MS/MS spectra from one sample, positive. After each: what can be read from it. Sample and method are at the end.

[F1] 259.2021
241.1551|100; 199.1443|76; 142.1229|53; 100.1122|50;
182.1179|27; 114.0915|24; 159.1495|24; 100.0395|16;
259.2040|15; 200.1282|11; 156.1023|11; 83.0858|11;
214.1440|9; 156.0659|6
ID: Ion formula C13H27N2O3+; adduct and structure open. Likely class: Fatty Acyls. Retention time: 3.2 min.
Annotated peaks: m/z 259.2040 C13H27N2O3+ precursor; m/z 214.1440 C11H20NO3+ loss of C2H7N; m/z 200.1282 C10H18NO3+ loss of C3H9N; m/z 199.1443 C10H19N2O2+ loss of C3H8O; m/z 182.1179 C10H16NO2+ loss of C3H11NO; m/z 159.1495 C8H19N2O+; m/z 156.1023 C8H14NO2+; m/z 142.1229 C8H16NO+; m/z 114.0915 C6H12NO+; m/z 100.1122 C6H14N+; m/z 100.0395 C4H6NO2+; m/z 83.0858 C6H11+

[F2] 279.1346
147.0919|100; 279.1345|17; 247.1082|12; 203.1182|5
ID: Likely alpha-ribazole, Cc1cc2ncn(C3OC(CO)C(O)C3O)c2cc1C (C14H18N2O4, [M+H]+). Likely class: Nucleoside and nucleotide analogues. Retention time: 3.3 min.
Annotated peaks: m/z 279.1345 C14H19N2O4+ precursor; m/z 247.1082 C13H15N2O3+ loss of CH4O; m/z 203.1182 C12H15N2O+ loss of C2H4O3; m/z 147.0919 C9H11N2+ (*n1cnc2cc(C)c(C)cc21)
Candidates for C14H18N2O4 [M+H]+, with the chance of each: 0.81 alpha-ribazole, Cc1cc2ncn(C3OC(CO)C(O)C3O)c2cc1C; 0.19 none of these

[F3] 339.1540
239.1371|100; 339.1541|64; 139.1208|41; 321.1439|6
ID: Likely O=C(O)CCC(=O)NCCCCCCNC(=O)CCC(=O)O (C14H24N2O6, [M+Na]+). Retention time: 3.3 min.
Annotated peaks: m/z 339.1541 C14H24N2NaO6+ precursor; m/z 239.1371 C10H20N2NaO3+; m/z 139.1208 C6H16N2Na+
Candidates for C14H24N2O6 [M+Na]+, with the chance of each: 0.71 O=C(O)CCC(=O)NCCCCCCNC(=O)CCC(=O)O; 0.29 none of these

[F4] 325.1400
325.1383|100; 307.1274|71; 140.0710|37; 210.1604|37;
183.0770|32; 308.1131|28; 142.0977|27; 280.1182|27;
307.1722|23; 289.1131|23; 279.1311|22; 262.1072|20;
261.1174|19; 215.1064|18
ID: Ion formula C15H21N2O6+; adduct and structure open. A better scan would help confirm this. Retention time: 3.4 min.
Annotated peaks: m/z 325.1383 C15H21N2O6+ precursor; m/z 308.1131 C15H18NO6+ loss of NH3; m/z 280.1182 C14H18NO5+ loss of CH3NO; m/z 262.1072 C14H16NO4+ loss of CH5NO2; m/z 215.1064 C14H15O2+; m/z 183.0770 C8H11N2O3+; m/z 140.0710 C7H10NO2+

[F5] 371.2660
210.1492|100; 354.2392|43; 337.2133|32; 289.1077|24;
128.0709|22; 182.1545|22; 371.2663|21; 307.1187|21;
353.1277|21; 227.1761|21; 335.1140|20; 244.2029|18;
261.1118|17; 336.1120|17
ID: Ion C18H35N4O4+, likely [M+H]+ of C18H34N4O4; structure open. Retention time: 3.5 min.
Annotated peaks: m/z 371.2663 C18H35N4O4+ precursor; m/z 354.2392 C18H32N3O4+ loss of NH3; m/z 244.2029 C12H26N3O2+; m/z 227.1761 C12H23N2O2+; m/z 210.1492 C12H20NO2+; m/z 182.1545 C11H20NO+; m/z 128.0709 C6H10NO2+
Candidates for C18H34N4O4 [M+H]+, with the chance of each: 0.44 N'-[6-[(6-amino-6-oxohexanoyl)amino]hexyl]hexanediamide, NC(=O)CCCCC(=O)NCCCCCCNC(=O)CCCCC(N)=O; 0.56 none of these

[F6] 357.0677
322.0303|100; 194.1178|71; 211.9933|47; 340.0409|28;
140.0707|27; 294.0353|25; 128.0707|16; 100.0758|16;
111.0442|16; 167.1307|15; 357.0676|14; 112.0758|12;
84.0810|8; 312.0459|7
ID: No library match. Formula candidates: C15H18ClN2O4S+, score 0.56; C14H18N2O5PS+, score 0.29. If right, neutral C15H17ClN2O4S, [M+H]+. Under C15H18ClN2O4S+: main product ions: 340.0409 C15H15ClNO4S+, 322.0303 C15H13ClNO3S+, 312.0459 C14H15ClNO3S+, 294.0353 C14H13ClNO2S+, 211.9933 C9H7ClNOS+, 194.1178 C11H16NO2+, 140.0707 C7H10NO2+, 128.0707 C6H10NO2+, 112.0758 C6H10NO+, 111.0442 C6H7O2+, 100.0758 C5H10NO+, 84.0810 C5H10N+. Mass differences fit NH3 to 340.0409, H2O + NH3 to 322.0303. Retention time: 3.5 min.

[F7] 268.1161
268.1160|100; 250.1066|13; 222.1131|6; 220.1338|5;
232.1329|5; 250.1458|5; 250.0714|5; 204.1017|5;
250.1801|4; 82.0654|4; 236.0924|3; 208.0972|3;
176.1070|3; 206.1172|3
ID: Ion formula C11H19NNaO5+; adduct and structure open. Another ion of the same compound would help confirm this. Retention time: 3.6 min.

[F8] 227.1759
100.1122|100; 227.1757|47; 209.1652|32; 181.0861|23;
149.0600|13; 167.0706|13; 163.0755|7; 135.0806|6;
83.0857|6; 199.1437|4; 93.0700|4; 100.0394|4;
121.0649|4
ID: Ion C12H23N2O2+, likely [M+H]+ of C12H22N2O2; structure open. Retention time: 3.8 min.
Annotated peaks: m/z 227.1757 C12H23N2O2+ precursor; m/z 209.1652 C12H21N2O+ loss of H2O; m/z 199.1437 C10H19N2O2+ loss of C2H4; m/z 135.0806 C9H11O+ loss of C3H12N2O; m/z 121.0649 C8H9O+; m/z 100.1122 C6H14N+; m/z 100.0394 C4H6NO2+; m/z 93.0700 C7H9+; m/z 83.0857 C6H11+

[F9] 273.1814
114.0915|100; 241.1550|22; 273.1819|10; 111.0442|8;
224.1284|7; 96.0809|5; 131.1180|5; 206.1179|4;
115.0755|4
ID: Ion C13H25N2O4+, likely [M+H]+ of C13H24N2O4; structure open. Likely class: Fatty Acyls. Retention time: 3.9 min.
Annotated peaks: m/z 273.1819 C13H25N2O4+ precursor; m/z 241.1550 C12H21N2O3+ loss of CH4O; m/z 224.1284 C12H18NO3+ loss of CH7NO; m/z 206.1179 C12H16NO2+ loss of CH9NO2; m/z 131.1180 C6H15N2O+; m/z 115.0755 C6H11O2+; m/z 114.0915 C6H12NO+; m/z 111.0442 C6H7O2+; m/z 96.0809 C6H10N+
Candidates for C13H24N2O4 [M+H]+, with the chance of each: 0.07 NC(=O)CCCCCNC(=O)CCCCCC(=O)O (in silico); 0.05 COC(=O)CCCCC(=O)NCCCCCC(N)=O (in silico); 0.88 none of these

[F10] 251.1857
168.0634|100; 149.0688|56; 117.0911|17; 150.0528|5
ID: Ion formula C12H27O5+; adduct and structure open. A better scan would help confirm this. Retention time: 4.5 min.

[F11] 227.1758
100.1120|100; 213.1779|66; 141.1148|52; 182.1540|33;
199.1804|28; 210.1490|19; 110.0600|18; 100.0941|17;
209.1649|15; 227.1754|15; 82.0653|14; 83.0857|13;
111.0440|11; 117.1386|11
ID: Tentatively 1,8-diazacyclotetradecane-2,7-dione, O=C1CCCCC(=O)NCCCCCCN1 (C12H22N2O2, [M+H]+). Retention time: 4.7 min.
Annotated peaks: m/z 227.1754 C12H23N2O2+ precursor; m/z 210.1490 C12H20NO2+ loss of NH3; m/z 209.1649 C12H21N2O+ loss of H2O; m/z 199.1804 C11H23N2O+ loss of CO; m/z 182.1540 C11H20NO+ loss of CH3NO; m/z 117.1386 C6H17N2+; m/z 111.0440 C6H7O2+; m/z 110.0600 C6H8NO+; m/z 100.1120 C6H14N+; m/z 83.0857 C6H11+; m/z 82.0653 C5H8N+
Candidates for C12H22N2O2 [M+H]+, with the chance of each: 0.56 1,8-diazacyclotetradecane-2,7-dione, O=C1CCCCC(=O)NCCCCCCN1; 0.44 none of these

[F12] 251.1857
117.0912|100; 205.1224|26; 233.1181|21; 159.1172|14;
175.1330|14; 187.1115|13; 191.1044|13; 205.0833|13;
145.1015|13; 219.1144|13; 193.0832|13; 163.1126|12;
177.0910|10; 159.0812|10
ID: Ion C12H27O5+, likely [M+H]+ of C12H26O5; structure open. Retention time: 4.7 min.

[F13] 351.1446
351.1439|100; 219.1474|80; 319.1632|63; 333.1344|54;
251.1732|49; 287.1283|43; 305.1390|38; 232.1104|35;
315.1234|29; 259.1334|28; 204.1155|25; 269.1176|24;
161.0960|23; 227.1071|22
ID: Ion C18H23O7+, likely [M+H]+ of C18H22O7; structure open. Retention time: 4.8 min.
Annotated peaks: m/z 351.1439 C18H23O7+ precursor; m/z 333.1344 C18H21O6+ loss of H2O; m/z 315.1234 C18H19O5+ loss of 2 H2O; m/z 305.1390 C17H21O5+ loss of CH2O2; m/z 287.1283 C17H19O4+ loss of CH2O2 + H2O; m/z 269.1176 C17H17O3+ loss of CH6O4; m/z 259.1334 C16H19O3+ loss of C2H4O4; m/z 232.1104 C14H16O3+•; m/z 227.1071 C15H15O2+; m/z 204.1155 C13H16O2+•; m/z 161.0960 C11H13O+

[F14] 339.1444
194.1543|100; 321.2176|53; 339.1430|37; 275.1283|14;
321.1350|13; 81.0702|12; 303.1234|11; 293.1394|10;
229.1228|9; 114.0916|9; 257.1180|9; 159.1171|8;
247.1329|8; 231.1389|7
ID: Best ion formula, uncertain: C17H23O7+. Some main peaks are unassigned, so the spectrum may be mixed. Retention time: 5.0 min.

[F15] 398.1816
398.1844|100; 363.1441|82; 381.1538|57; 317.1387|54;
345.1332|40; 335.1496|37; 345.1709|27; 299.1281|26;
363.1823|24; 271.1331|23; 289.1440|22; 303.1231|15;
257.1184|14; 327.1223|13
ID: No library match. Formula candidates: C19H28NO8+, score 0.79. Under C19H28NO8+: main product ions: 381.1538 C19H25O8+, 363.1441 C19H23O7+, 345.1332 C19H21O6+, 335.1496 C18H23O6+, 327.1223 C19H19O5+, 317.1387 C18H21O5+, 303.1231 C17H19O5+, 299.1281 C18H19O4+, 289.1440 C17H21O4+, 271.1331 C17H19O3+, 257.1184 C16H17O3+. Mass differences fit H2O + NH3 to 363.1441. Retention time: 5.2 min.

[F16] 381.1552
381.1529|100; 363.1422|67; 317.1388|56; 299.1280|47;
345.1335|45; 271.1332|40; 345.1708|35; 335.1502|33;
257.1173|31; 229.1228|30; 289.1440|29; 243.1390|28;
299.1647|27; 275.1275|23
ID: Ion C19H25O8+, likely [M+H]+ of C19H24O8; structure open. Retention time: 5.2 min.
Annotated peaks: m/z 381.1529 C19H25O8+ precursor; m/z 345.1335 C19H21O6+ loss of 2 H2O; m/z 335.1502 C18H23O6+ loss of CH2O2; m/z 317.1388 C18H21O5+ loss of CH2O2 + H2O; m/z 299.1280 C18H19O4+ loss of CH6O4; m/z 289.1440 C17H21O4+ loss of C2H4O4; m/z 275.1275 C16H19O4+; m/z 271.1332 C17H19O3+; m/z 257.1173 C16H17O3+; m/z 243.1390 C16H19O2+; m/z 229.1228 C15H17O2+

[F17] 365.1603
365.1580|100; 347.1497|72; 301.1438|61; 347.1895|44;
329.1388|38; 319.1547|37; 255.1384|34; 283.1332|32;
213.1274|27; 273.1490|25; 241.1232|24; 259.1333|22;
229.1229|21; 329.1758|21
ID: Ion C19H25O7+, likely [M+H]+ of C19H24O7; structure open. Retention time: 5.2 min.
Annotated peaks: m/z 365.1580 C19H25O7+ precursor; m/z 347.1497 C19H23O6+ loss of H2O; m/z 329.1388 C19H21O5+ loss of 2 H2O; m/z 319.1547 C18H23O5+ loss of CH2O2; m/z 301.1438 C18H21O4+ loss of CH2O2 + H2O; m/z 283.1332 C18H19O3+ loss of CH6O4; m/z 273.1490 C17H21O3+ loss of C2H4O4; m/z 259.1333 C16H19O3+; m/z 255.1384 C17H19O2+; m/z 241.1232 C16H17O2+; m/z 229.1229 C15H17O2+; m/z 213.1274 C15H17O+

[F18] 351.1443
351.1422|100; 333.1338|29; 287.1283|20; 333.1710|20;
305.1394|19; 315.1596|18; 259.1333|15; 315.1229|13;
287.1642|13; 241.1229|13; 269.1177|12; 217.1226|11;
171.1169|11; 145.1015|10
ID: Ion C18H23O7+, likely [M+H]+ of C18H22O7; structure open. Retention time: 5.3 min.
Annotated peaks: m/z 351.1422 C18H23O7+ precursor; m/z 333.1338 C18H21O6+ loss of H2O; m/z 315.1229 C18H19O5+ loss of 2 H2O; m/z 305.1394 C17H21O5+ loss of CH2O2; m/z 287.1283 C17H19O4+ loss of CH2O2 + H2O; m/z 269.1177 C17H17O3+ loss of CH6O4; m/z 259.1333 C16H19O3+ loss of C2H4O4; m/z 241.1229 C16H17O2+; m/z 217.1226 C14H17O2+; m/z 171.1169 C13H15+; m/z 145.1015 C11H13+

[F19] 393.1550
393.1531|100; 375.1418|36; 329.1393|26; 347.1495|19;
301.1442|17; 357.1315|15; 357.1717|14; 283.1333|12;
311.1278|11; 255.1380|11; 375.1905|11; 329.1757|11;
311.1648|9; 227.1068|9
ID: Ion formula C20H25O8+; adduct and structure open. Retention time: 5.3 min.
Annotated peaks: m/z 393.1531 C20H25O8+ precursor; m/z 347.1495 C19H23O6+ loss of CH2O2; m/z 329.1393 C19H21O5+ loss of CH2O2 + H2O; m/z 311.1278 C19H19O4+ loss of CH6O4; m/z 301.1442 C18H21O4+ loss of C2H4O4; m/z 283.1333 C18H19O3+; m/z 255.1380 C17H19O2+; m/z 227.1068 C15H15O2+

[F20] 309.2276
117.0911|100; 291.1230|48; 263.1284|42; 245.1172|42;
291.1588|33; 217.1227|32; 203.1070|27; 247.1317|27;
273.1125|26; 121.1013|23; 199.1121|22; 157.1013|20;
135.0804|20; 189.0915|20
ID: Ion C15H33O6+, likely [M+H]+ of C15H32O6; structure open. Some main peaks are unassigned, so the spectrum may be mixed. Retention time: 5.6 min.

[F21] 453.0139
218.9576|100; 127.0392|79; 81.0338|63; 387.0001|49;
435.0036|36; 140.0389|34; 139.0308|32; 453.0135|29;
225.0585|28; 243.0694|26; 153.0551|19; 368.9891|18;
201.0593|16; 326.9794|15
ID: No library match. Formula: undetermined. Mass differences fit H2O to 435.0036. By mass alone: 153.0551 C8H9O3+, 127.0392 C6H7O3+, 81.0338 C5H5O+. Retention time: 5.6 min.

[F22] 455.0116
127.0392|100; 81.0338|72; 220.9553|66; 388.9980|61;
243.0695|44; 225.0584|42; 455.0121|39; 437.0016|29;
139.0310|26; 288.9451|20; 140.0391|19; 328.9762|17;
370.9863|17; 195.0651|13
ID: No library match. Formula: undetermined. Mass differences fit H2O to 437.0016. By mass alone: 127.0392 C6H7O3+, 81.0338 C5H5O+. Retention time: 5.6 min.

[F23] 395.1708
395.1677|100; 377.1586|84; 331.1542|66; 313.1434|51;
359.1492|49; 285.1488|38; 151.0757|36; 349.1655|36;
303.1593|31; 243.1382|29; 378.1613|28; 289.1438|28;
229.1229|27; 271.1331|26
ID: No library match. Formula: undetermined. Mass differences fit 2 H2O to 359.1492, CH2O2 to 349.1655, CH2O2 + H2O to 331.1542. By mass alone: 151.0757 C9H11O2+. Retention time: 5.6 min.

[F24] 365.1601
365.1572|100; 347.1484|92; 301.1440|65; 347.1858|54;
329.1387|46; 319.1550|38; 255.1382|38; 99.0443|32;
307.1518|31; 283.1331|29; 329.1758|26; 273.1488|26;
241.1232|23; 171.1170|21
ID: Ion C19H25O7+, likely [M+H]+ of C19H24O7; structure open. Retention time: 5.7 min.
Annotated peaks: m/z 365.1572 C19H25O7+ precursor; m/z 347.1484 C19H23O6+ loss of H2O; m/z 329.1387 C19H21O5+ loss of 2 H2O; m/z 319.1550 C18H23O5+ loss of CH2O2; m/z 301.1440 C18H21O4+ loss of CH2O2 + H2O; m/z 283.1331 C18H19O3+ loss of CH6O4; m/z 273.1488 C17H21O3+ loss of C2H4O4; m/z 255.1382 C17H19O2+; m/z 241.1232 C16H17O2+; m/z 171.1170 C13H15+; m/z 99.0443 C5H7O2+

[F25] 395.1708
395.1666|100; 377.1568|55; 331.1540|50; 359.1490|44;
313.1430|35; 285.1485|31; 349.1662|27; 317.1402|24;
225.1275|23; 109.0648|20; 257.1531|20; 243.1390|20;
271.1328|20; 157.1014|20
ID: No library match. Formula: undetermined. Mass differences fit 2 H2O to 359.1490, CH2O2 to 349.1662, CH2O2 + H2O to 331.1540. By mass alone: 157.1014 C12H13+, 109.0648 C7H9O+. Retention time: 5.9 min.

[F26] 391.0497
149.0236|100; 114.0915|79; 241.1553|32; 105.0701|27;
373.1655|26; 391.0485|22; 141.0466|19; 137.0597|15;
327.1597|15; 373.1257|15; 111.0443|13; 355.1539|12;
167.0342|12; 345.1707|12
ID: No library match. Formula: undetermined. By mass alone: 137.0597 C8H9O2+, 114.0915 C6H12NO+, 111.0443 C6H7O2+, 105.0701 C8H9+. Retention time: 5.9 min.

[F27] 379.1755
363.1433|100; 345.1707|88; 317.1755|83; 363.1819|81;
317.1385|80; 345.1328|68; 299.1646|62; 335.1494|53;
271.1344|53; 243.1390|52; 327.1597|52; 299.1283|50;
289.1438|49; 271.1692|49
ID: Ion C20H27O7+, likely [M+H]+ of C20H26O7; structure open. Retention time: 5.9 min.
Annotated peaks: m/z 363.1433 C19H23O7+ loss of CH4; m/z 345.1328 C19H21O6+ loss of CH6O; m/z 335.1494 C18H23O6+ loss of C2H4O; m/z 317.1755 C19H25O4+ loss of CH2O3; m/z 317.1385 C18H21O5+ loss of C2H6O2; m/z 299.1646 C19H23O3+ loss of CH4O4; m/z 299.1283 C18H19O4+ loss of C2H8O3; m/z 289.1438 C17H21O4+ loss of C3H6O3; m/z 271.1692 C18H23O2+; m/z 243.1390 C16H19O2+

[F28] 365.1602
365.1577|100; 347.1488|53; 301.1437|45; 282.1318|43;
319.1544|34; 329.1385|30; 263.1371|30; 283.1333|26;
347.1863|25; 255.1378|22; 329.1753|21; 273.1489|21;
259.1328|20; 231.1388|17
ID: Ion C19H25O7+, likely [M+H]+ of C19H24O7; structure open. Retention time: 6.0 min.
Annotated peaks: m/z 365.1577 C19H25O7+ precursor; m/z 347.1488 C19H23O6+ loss of H2O; m/z 329.1385 C19H21O5+ loss of 2 H2O; m/z 319.1544 C18H23O5+ loss of CH2O2; m/z 301.1437 C18H21O4+ loss of CH2O2 + H2O; m/z 283.1333 C18H19O3+ loss of CH6O4; m/z 273.1489 C17H21O3+ loss of C2H4O4; m/z 259.1328 C16H19O3+; m/z 255.1378 C17H19O2+; m/z 231.1388 C15H19O2+

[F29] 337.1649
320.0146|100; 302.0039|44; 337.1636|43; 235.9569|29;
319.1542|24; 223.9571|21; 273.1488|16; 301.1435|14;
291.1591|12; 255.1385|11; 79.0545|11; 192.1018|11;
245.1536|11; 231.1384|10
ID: Ion C18H25O6+, likely [M+H]+ of C18H24O6; structure open. Some main peaks are unassigned, so the spectrum may be mixed. Retention time: 6.0 min.

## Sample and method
Source given for the study: environmental samples
Mass spectrometer: Q Exactive
Run details: material: seawater dissolved organic matter extract; extract: PPL solid-phase extraction, methanol eluate; setting: dark incubation experiment
Title: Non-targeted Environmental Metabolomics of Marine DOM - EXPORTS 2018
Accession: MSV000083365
